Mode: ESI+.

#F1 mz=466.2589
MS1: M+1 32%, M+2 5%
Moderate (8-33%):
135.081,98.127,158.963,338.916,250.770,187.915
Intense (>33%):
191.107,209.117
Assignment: Ion formula probably C28H36NO5+. This scan alone may not settle the call. Retention time: 4.1 min.

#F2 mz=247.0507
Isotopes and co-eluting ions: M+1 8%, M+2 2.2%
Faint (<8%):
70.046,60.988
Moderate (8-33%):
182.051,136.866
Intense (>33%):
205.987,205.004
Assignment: Reads as metal adduct ion. Retention time: 4.1 min.

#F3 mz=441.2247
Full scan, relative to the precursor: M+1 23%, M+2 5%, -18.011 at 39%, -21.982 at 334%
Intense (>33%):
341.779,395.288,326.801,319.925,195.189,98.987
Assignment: Ion formula probably C24H34NaO6+. This scan alone may not settle the call. Some main peaks are unassigned, so the spectrum may be mixed. Retention time: 4.1 min.

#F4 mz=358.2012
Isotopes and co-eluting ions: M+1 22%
Faint (<8%):
148.177,212.071 [C13H10NO2+ (C8H18O2 lost)],255.244,209.223,154.876,220.233,61.018
Moderate (8-33%):
161.096 [C11H13O+ (C10H15NO3 lost)],135.080 [C9H11O+]
Intense (>33%):
191.107 [C12H15O2+ (piece *C(C)(C)c1ccc(OCC2CO2)cc1)]
Assignment: Likely Bisphenol A diglycidyl ether, CC(C)(c1ccc(OCC2CO2)cc1)c1ccc(OCC2CO2)cc1 (C21H24O4, [M+NH4]+). Class: Benzene and substituted derivatives. Retention time: 4.1 min.
Possible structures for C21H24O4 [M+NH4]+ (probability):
Bisphenol A diglycidyl ether, CC(C)(c1ccc(OCC2CO2)cc1)c1ccc(OCC2CO2)cc1, p=87%
something else, p=13%

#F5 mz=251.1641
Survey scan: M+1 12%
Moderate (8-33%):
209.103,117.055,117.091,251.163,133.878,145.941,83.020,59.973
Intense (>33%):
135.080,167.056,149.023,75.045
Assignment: Ion formula probably C15H23O3+. Retention time: 4.1 min.

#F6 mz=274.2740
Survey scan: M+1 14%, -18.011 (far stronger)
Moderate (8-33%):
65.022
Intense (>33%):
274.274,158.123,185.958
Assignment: Ion formula probably C16H36NO2+. Some main peaks are unassigned, so the spectrum may be mixed. Retention time: 4.1 min.

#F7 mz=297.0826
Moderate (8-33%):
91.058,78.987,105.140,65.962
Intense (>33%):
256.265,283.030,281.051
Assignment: Reads as metal adduct ion. Retention time: 4.1 min.

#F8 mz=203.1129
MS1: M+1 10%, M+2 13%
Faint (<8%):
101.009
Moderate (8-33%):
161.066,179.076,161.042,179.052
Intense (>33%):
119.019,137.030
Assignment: Probably not a sample metabolite as such: magnesium adduct ion, MgC8H19O4+. Retention time: 4.1 min.

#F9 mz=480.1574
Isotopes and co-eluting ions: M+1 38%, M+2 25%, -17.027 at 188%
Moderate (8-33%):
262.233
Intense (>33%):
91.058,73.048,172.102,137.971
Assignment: Reads as siloxane background ion. This scan alone may not settle the call. Retention time: 4.2 min.

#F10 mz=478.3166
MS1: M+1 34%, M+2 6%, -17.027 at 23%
Faint (<8%):
271.082,78.094
Moderate (8-33%):
251.164,88.112
Intense (>33%):
209.117 [C12H17O3+],135.081 [C9H11O+]
Assignment: Tentatively CC(C)OCC(O)COc1ccc(C(C)(C)c2ccc(OCC(O)COC(C)C)cc2)cc1 or a related isomer (C27H40O6, [M+NH4]+). Class: Benzene and substituted derivatives. Retention time: 4.2 min.
Possible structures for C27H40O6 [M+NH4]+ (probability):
CC(C)OCC(O)COc1ccc(C(C)(C)c2ccc(OCC(O)COC(C)C)cc2)cc1, p=41%
something else, p=59%

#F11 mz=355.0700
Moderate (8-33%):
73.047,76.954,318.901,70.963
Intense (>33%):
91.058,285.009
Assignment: Reads as siloxane background ion. Retention time: 4.2 min.

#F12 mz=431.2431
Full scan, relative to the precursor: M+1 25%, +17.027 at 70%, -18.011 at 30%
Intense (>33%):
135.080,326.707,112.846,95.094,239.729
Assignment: Ion formula probably C25H35O6+. This scan alone may not settle the call. Some main peaks are unassigned, so the spectrum may be mixed. Retention time: 4.2 min.

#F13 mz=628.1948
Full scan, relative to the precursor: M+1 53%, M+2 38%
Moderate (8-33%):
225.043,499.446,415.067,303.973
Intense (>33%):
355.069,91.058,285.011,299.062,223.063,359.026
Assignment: Reads as siloxane background ion. Retention time: 4.2 min.

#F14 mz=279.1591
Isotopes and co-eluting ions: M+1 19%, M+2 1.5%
Faint (<8%):
57.071 [C4H9+],153.007
Moderate (8-33%):
134.997,98.976,116.986,177.043,71.086 [C5H11+],167.034 [C8H7O4+ (C8H16 lost)]
Intense (>33%):
149.023 [C8H5O3+ (C8H18O lost)]
Assignment: Tentatively MEHP, CCCCC(CC)COC(=O)c1ccccc1C(=O)O (C16H22O4, [M+H]+). Class: Benzene and substituted derivatives. Retention time: 4.2 min.
Possible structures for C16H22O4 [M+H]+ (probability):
MEHP, CCCCC(CC)COC(=O)c1ccccc1C(=O)O, p=55%
Dibutyl phthalate, CCCCOC(=O)c1ccccc1C(=O)OCCCC, p=8%
Octyl hydrogen phthalate, CCCCCCCCOC(=O)c1ccccc1C(=O)O, p=6%
Diisobutyl phthalate, CC(C)COC(=O)c1ccccc1C(=O)OCC(C)C, p=4%
something else, p=27%

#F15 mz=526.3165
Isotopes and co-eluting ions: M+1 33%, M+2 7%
Moderate (8-33%):
135.821,67.010
Intense (>33%):
135.080 [C9H11O+],209.118 [C12H17O3+]
Assignment: Ion C31H44NO6+, likely [M+NH4]+ of C31H40O6; structure open. Class: Benzene and substituted derivatives. This scan alone may not settle the call. Retention time: 4.2 min.
Possible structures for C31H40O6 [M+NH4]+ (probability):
CC(C)OCC(O)COc1ccc(C(C)(C)c2ccc(OCC(O)COCc3ccccc3)cc2)cc1 (in silico), p=17%
something else, p=83%

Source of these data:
Organism: Homo sapiens
Mass spectrometer: Thermo Scientific Q Exactive Orbitrap
Sample metadata: method: lipidomics positive mode; time: 1 month after transplantation; material: cerebrospinal fluid; treatment: intracerebroventricular transplantation of allogeneic neural stem cells; clinical group: secondary progressive multiple sclerosis; time group: FU1
Data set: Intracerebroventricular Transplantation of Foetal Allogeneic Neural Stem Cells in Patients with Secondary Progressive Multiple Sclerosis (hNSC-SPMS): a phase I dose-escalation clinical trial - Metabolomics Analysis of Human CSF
